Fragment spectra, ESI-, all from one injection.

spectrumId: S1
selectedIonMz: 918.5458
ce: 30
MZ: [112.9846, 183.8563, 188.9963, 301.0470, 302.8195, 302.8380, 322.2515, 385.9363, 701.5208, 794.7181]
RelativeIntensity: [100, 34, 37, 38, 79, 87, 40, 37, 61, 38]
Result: Composition C48H82NNaO12P-; not identified further. This ion alone may not settle the call. RT = 10.7 min

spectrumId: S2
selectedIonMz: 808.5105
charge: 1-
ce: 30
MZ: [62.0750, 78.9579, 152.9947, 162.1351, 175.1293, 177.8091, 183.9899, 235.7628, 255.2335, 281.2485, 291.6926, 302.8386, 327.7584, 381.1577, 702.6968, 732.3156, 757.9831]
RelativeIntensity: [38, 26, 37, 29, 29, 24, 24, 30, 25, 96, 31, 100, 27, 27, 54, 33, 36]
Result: Ion formula probably C44H75NO10P-. A better scan would help confirm this. Some main peaks are unassigned, so the spectrum may be mixed. RT = 10.5 min

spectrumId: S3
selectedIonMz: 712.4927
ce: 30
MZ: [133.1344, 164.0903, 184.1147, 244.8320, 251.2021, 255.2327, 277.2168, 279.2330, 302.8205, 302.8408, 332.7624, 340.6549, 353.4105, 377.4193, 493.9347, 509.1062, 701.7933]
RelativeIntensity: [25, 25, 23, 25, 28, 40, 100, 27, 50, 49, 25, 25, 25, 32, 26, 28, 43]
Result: A weak lead: PE 34:3, C39H72NO8P, [M-H]-. Some main peaks are unassigned, so the spectrum may be mixed. RT = 10.7 min

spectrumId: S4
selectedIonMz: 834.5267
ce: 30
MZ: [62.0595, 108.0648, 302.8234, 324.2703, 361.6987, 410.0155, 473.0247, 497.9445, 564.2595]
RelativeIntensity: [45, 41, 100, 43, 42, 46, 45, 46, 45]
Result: Ion formula probably C46H77NO10P-. A better scan would help confirm this. Some main peaks are unassigned, so the spectrum may be mixed. RT = 10.5 min

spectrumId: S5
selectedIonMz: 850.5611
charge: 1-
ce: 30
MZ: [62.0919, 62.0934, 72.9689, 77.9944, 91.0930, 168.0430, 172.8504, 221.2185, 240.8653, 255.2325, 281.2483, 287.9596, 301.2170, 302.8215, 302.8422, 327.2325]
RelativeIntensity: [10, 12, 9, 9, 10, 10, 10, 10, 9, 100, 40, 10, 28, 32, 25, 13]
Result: Ion formula probably C47H81NO10P-. (p = 0.51). RT = 10.6 min.
Peak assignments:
327.2325 C22H31O2-
301.2170 C20H29O2-
281.2483 C18H33O2-
255.2325 C16H31O2-
168.0430 C4H11NO4P-

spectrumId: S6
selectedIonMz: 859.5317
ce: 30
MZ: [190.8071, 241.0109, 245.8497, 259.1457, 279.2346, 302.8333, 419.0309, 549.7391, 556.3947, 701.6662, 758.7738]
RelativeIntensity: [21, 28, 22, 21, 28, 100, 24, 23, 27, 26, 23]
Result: Ion formula probably C45H80O13P-. A better scan would help confirm this. Some main peaks are unassigned, so the spectrum may be mixed. RT = 10.6 min

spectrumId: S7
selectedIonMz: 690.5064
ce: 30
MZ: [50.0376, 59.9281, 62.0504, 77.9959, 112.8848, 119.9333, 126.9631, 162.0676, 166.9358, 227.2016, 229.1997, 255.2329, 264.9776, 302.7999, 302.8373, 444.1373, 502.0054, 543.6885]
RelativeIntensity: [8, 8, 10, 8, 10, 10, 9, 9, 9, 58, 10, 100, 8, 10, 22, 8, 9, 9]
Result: Ion formula probably C37H73NO8P-. (p = 0.51). RT = 10.7 min.
Peak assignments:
255.2329 C16H31O2-
227.2016 C14H27O2-

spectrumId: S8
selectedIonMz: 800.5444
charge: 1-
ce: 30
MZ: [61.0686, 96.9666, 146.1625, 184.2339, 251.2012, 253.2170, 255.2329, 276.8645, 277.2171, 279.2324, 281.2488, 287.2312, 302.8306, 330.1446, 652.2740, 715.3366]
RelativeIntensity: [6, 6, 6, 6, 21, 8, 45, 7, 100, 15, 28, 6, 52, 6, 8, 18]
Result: C43H79NO10P-; most likely C42H78NO8P as [M+HCOO]-. No structure assigned. Likely class: Glycerophospholipids. (p = 0.85). RT = 10.6 min.
Peak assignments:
281.2488 C18H33O2-
279.2324 C18H31O2-
277.2171 C18H29O2-
255.2329 C16H31O2-
253.2170 C16H29O2-
251.2012 C16H27O2-

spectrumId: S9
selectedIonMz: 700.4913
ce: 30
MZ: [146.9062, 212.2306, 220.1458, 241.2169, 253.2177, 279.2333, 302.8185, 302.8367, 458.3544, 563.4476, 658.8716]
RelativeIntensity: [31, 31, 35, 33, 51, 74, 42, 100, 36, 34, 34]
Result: Ion formula probably C38H71NO8P-. RT = 10.7 min

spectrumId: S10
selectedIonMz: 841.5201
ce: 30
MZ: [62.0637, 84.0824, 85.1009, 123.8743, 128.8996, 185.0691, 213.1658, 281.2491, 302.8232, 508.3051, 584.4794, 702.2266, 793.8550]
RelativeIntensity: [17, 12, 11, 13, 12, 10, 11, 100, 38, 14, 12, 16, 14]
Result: Ion formula probably C43H79NaO12P-. This ion alone may not settle the call. RT = 10.6 min

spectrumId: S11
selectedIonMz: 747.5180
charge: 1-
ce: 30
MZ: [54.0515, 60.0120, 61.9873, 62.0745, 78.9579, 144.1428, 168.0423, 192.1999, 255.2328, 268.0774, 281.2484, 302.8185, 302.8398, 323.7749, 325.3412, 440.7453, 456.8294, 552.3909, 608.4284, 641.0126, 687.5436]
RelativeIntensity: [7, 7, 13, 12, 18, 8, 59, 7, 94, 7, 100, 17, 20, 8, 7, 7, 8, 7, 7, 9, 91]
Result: Composition C40H76O10P-; not identified further. Likely class: Glycerophospholipids. A better scan would help confirm this. (p = 0.98) The spectrum may be mixed. RT = 10.5 min.
Peak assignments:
281.2484 C18H33O2-
255.2328 C16H31O2-
168.0423 C8H8O4-•

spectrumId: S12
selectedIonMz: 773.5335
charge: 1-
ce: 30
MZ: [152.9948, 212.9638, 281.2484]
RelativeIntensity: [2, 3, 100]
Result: C42H78O10P-; most likely C42H79O10P as [M-H]-. No structure assigned. Likely class: Glycerophospholipids. (p = 0.80). RT = 10.7 min.
Peak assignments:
281.2484 C18H33O2-

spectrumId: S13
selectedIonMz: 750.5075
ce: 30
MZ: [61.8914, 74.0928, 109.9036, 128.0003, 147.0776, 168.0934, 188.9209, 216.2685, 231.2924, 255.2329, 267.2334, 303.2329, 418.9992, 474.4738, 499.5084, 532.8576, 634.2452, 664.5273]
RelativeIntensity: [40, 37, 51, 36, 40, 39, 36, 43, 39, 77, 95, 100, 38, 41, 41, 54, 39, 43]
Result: Ion formula probably C42H73NO8P-. RT = 10.5 min

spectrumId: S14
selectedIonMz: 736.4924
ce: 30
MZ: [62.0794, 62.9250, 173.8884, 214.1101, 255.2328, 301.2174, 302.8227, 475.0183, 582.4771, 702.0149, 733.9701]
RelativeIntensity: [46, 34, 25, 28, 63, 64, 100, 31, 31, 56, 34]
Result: Ion formula probably C41H71NO8P-. Some main peaks are unassigned, so the spectrum may be mixed. RT = 10.5 min

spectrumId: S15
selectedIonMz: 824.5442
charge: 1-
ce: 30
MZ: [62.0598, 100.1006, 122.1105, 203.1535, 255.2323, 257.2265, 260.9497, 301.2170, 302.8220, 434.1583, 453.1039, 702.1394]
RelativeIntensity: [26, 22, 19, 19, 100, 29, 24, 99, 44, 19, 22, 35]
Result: Likely the lipid PC 36:5 (C44H78NO8P, [M+HCOO]-). (p = 0.77). RT = 10.6 min.
Peak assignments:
434.1583 C18H29NO9P-
301.2170 C20H29O2-
257.2265 C19H29-
255.2323 C16H31O2-

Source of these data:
Instrument: Thermo Q Exactive HF-X Orbitrap
Study design: Hep3B liver cells expressing wild type or I148M mutant PNPLA3 were grown with or without oleic acid to study effects on the cellular lipidome. The design crosses genotype with oleic acid supplementation, with three biological replicates and technical injections each.
Sample: method: data-dependent MS2, negative mode; run type: pooled QC; material: Hep3B Cells; chromatography: Reversed phase; Thermo Accucore C30 (150 x 2.1mm,2.6um)
Dataset: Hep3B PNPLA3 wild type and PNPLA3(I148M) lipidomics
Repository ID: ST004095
